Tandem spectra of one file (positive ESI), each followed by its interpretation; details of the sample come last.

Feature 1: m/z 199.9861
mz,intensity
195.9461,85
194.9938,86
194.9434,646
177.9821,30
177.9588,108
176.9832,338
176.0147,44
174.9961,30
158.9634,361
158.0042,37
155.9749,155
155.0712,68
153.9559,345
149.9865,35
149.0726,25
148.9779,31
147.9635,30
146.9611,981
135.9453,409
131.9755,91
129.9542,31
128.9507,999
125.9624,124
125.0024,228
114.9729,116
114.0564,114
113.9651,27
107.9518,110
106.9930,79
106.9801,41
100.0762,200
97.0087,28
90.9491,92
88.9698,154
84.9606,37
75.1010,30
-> Likely inorganic or metal-containing ion. Estimated probability 0.80. It comes off at 1.6 min.

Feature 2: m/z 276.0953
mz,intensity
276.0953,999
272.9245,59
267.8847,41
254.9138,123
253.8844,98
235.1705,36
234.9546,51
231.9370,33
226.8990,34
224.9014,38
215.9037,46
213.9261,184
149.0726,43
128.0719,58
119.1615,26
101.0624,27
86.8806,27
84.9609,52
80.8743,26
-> Tentative composition C11H15N3NaO4+. Another ion of the same compound would help confirm this. It comes off at 1.7 min.

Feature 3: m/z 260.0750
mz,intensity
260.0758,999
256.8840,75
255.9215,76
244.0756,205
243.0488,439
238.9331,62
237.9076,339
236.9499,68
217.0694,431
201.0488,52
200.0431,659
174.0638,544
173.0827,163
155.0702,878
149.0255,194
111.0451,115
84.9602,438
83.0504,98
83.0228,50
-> C9H11N5NaO3+; most likely C9H11N5O3 as [M+Na]+. No structure assigned. Estimated probability 0.76. It comes off at 1.5 min.
Peak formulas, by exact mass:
- 260.0758 C9H11N5NaO3+ (precursor)
- 243.0488 C9H8N4NaO3+
- 217.0694 C8H10N4NaO2+
- 200.0431 C8H7N3NaO2+
- 173.0827 C9H9N4+
- 111.0451 C6H7O2+
- 83.0504 C5H7O+

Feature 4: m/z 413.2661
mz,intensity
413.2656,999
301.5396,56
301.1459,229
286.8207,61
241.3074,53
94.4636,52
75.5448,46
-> Composition C24H38NaO4+; not identified further. A better scan would help confirm this. It comes off at 1.1 min.

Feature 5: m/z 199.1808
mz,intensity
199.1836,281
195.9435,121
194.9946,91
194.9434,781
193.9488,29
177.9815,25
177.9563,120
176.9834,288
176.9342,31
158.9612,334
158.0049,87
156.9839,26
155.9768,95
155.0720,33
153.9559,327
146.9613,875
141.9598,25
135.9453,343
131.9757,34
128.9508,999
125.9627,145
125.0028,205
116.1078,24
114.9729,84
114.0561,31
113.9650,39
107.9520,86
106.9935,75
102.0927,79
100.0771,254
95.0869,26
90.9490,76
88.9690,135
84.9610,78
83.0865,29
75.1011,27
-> Tentative composition C11H23N2O+. This spectrum alone may not be enough to confirm it. Much of the strong signal is not assigned to this ion. It comes off at 1.4 min.

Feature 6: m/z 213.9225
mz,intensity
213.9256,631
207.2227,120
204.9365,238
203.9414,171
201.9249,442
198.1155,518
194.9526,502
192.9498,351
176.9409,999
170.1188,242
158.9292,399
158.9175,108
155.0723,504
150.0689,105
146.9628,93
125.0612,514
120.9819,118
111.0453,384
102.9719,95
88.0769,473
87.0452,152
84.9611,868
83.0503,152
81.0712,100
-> Likely inorganic or metal-containing ion. Estimated probability 0.80. It comes off at 1.6 min.

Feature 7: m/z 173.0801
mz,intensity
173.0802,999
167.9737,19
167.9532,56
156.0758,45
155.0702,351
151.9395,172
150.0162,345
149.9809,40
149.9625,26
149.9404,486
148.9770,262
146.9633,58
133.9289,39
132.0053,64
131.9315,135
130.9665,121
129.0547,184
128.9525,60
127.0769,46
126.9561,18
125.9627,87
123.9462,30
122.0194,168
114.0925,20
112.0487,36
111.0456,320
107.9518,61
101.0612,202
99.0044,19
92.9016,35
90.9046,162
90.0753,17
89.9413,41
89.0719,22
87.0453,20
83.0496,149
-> Composition C8H13O4+; not identified further. It comes off at 1.6 min.

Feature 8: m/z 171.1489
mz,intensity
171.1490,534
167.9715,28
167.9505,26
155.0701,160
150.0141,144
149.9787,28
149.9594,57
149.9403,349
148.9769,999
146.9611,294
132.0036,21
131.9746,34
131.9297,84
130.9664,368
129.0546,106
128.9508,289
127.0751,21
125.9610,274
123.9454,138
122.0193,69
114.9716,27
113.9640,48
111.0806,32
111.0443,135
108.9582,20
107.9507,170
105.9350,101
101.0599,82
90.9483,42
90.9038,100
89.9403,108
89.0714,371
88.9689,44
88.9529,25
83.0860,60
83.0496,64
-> Tentative composition C9H19N2O+. A better scan would help confirm this. Much of the strong signal is not assigned to this ion. It comes off at 1.0 min.

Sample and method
Species: Homo sapiens
Instrument: Q Exactive
Preparation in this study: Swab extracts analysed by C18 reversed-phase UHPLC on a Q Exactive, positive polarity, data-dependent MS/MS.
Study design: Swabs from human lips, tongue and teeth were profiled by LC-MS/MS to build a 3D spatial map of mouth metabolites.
Method: C18 RP-UHPLC, Q Exactive, positive mode
Material: mouth swab
Project: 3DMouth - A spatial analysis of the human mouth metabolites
